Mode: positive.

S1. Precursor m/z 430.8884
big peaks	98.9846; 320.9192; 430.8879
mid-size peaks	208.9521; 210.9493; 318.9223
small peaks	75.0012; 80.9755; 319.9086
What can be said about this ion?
Ion formula probably C9H16Cl6O4P+. The selected precursor is its M+2 isotope peak. Eluted at 0.8 min.

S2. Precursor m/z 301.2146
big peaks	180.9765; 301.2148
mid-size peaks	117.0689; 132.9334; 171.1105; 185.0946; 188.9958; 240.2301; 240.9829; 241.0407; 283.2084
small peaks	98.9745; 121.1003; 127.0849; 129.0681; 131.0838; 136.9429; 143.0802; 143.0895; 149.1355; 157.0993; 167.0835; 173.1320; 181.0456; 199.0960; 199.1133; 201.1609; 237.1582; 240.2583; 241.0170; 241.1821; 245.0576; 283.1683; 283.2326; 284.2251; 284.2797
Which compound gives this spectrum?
Ion formula probably C20H29O2+. This scan alone may not settle the call. Some main peaks are unassigned, so the spectrum may be mixed. Eluted at 0.8 min.

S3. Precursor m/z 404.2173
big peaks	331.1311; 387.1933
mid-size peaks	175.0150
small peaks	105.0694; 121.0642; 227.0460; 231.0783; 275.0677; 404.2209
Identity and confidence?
Ion formula probably C21H30N3O5+. Another ion of the same compound would help confirm this. Confidence 0.51. Eluted at 0.7 min.
Fragment ions: 275.0677 = C13H11N2O5+ | 387.1933 = C21H27N2O5+ | 404.2209 = C21H30N3O5+ (precursor)

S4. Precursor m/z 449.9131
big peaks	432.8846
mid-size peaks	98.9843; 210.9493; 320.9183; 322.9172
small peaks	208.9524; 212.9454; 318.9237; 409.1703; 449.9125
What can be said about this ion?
Reads as inorganic or metal-containing ion. Confidence 0.80. Eluted at 0.8 min.

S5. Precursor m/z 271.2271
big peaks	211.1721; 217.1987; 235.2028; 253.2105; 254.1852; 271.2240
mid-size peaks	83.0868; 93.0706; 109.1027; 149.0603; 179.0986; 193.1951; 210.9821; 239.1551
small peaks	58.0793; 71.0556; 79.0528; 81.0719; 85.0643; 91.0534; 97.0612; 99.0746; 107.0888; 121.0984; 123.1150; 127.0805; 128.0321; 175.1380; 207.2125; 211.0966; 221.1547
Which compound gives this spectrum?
Ion formula probably C16H31O3+. Eluted at 0.7 min.

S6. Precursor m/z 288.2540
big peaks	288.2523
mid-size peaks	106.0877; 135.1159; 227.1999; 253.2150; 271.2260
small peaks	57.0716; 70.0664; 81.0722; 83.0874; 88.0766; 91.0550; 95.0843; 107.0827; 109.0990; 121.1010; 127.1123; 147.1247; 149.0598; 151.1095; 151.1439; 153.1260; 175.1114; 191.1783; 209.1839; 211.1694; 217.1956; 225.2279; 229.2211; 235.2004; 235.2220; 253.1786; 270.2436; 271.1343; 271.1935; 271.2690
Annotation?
[M+H]+ of C16H33NO3; a weak lead is Lauryl diethanolamide, CCCCCCCCCCCC(=O)N(CCO)CCO or something close to it. Likely class: Fatty Acyls. Confidence 0.61. Eluted at 0.8 min.
Fragment ions: 88.0766 = C4H10NO+ | 91.0550 = C7H7+ | 121.1010 = C9H13+ | 127.1123 = C8H15O+ | 135.1159 = C10H15+ | 191.1783 = C14H23+ | 211.1694 = C13H23O2+ | 217.1956 = C16H25+ | 227.1999 = C14H27O2+ | 253.2150 = C16H29O2+ | 270.2436 = C16H32NO2+ | 271.2260 = C16H31O3+ | 288.2523 = C16H34NO3+ (precursor)
Structure candidates for C16H33NO3 [M+H]+, most likely first: Lauryl diethanolamide, CCCCCCCCCCCC(=O)N(CCO)CCO, p=0.61 | not listed, p=0.39

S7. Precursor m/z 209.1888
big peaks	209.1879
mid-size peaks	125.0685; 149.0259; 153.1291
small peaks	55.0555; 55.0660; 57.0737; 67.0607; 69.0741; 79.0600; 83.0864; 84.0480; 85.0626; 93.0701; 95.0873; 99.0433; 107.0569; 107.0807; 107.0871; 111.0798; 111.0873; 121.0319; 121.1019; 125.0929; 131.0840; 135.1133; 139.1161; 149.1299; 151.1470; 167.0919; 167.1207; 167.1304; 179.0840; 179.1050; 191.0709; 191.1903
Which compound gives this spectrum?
Low-mass fragments fit 121.1019 C9H13+, 93.0701 C7H9+. Formula: undetermined. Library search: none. Eluted at 0.8 min.

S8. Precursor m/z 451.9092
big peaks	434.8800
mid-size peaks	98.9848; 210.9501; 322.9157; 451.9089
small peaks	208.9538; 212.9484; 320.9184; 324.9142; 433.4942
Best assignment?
Reads as inorganic or metal-containing ion. Confidence 0.80. Eluted at 0.8 min.

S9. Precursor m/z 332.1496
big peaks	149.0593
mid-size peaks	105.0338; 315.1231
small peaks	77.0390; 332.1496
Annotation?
[M+NH4]+ of C18H18O5, probably Diethylene glycol dibenzoate, O=C(OCCOCCOC(=O)c1ccccc1)c1ccccc1. Likely class: Benzene and substituted derivatives. Confidence 0.87. Eluted at 0.7 min.
Fragment ions: 105.0338 = C7H5O+ benzoyl | 149.0593 = C9H9O2+ | 315.1231 = C18H19O5+ | 332.1496 = C18H22NO5+ (precursor)
Structure candidates for C18H18O5 [M+NH4]+, most likely first: Diethylene glycol dibenzoate, O=C(OCCOCCOC(=O)c1ccccc1)c1ccccc1, p=0.87 | not listed, p=0.13

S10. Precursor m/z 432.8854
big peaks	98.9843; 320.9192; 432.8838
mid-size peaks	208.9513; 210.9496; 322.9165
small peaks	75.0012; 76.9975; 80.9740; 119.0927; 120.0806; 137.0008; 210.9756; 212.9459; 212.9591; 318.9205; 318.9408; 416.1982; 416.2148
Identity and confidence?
Reads as inorganic or metal-containing ion. Confidence 0.80. Eluted at 0.8 min.

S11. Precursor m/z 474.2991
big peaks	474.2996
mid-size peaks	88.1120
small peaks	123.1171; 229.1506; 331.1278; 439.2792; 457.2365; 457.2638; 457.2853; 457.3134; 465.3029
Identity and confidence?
Low-mass fragments fit 123.1171 C9H15+, 88.1120 C5H14N+. Formula: undetermined. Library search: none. Eluted at 0.8 min.

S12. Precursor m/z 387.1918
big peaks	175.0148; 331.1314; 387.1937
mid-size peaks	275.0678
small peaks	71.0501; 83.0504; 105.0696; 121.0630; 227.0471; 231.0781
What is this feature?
Ion formula probably C21H27N2O5+. This scan alone may not settle the call. Eluted at 0.7 min.

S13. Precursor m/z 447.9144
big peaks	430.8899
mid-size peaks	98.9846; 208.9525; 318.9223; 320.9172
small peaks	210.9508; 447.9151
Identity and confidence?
Reads as inorganic or metal-containing ion. Confidence 0.80. Eluted at 0.8 min.

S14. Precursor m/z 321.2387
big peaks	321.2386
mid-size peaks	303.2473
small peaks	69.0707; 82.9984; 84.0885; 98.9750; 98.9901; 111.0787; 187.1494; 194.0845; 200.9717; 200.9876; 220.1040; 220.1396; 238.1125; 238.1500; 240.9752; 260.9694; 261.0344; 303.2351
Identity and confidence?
Ion formula probably C18H34NaO3+. Another ion of the same compound would help confirm this. Eluted at 0.8 min.

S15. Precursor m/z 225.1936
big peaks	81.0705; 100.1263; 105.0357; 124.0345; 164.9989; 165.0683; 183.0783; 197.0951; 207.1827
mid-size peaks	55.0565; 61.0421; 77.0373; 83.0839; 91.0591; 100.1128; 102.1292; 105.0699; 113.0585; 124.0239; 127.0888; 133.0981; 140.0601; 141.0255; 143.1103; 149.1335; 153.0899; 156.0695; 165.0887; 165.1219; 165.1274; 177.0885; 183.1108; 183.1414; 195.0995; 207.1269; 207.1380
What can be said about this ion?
Losses from the precursor: H2O to 207.1827. Low-mass fragments fit 100.1128 C6H14N+. Formula: undetermined. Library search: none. Eluted at 0.6 min.

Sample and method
Sample origin: Homo sapiens
Study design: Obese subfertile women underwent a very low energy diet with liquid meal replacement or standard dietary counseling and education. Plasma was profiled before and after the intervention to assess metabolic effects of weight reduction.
Material: plasma
Title: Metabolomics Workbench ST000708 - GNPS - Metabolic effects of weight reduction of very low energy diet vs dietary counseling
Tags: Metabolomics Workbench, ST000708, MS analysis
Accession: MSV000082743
